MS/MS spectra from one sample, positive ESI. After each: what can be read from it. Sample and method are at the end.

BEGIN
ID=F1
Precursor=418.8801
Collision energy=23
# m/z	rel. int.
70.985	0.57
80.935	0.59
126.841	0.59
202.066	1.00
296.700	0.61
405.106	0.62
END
Likely inorganic or metal-containing ion. The spectrum may be mixed. RT = 28.0 min

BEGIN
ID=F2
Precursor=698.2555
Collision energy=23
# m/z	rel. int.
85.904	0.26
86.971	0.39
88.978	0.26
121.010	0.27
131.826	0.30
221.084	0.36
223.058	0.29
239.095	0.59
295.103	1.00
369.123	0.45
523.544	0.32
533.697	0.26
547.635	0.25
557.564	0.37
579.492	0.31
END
No formula scored well. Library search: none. RT = 27.9 min

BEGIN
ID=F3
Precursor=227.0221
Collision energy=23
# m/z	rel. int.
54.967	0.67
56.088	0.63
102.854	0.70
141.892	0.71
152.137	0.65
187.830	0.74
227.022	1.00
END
Likely inorganic or metal-containing ion. RT = 28.7 min

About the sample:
Organism or sample type: Homo sapiens
Mass spectrometer: Thermo Orbitrap Exploris 240
Study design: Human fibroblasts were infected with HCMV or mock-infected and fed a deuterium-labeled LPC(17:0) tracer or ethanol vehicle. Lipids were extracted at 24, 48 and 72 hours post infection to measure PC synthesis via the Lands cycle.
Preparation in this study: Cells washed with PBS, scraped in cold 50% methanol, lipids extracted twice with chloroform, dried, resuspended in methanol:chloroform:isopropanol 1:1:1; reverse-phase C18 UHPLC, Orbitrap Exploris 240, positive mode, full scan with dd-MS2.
Time: 72 hours post infection
Treatment: HCMV infection (TB40/E-GFP)
Strain: HFF-hTERT fibroblasts
Material: cultured fibroblast cells
Project: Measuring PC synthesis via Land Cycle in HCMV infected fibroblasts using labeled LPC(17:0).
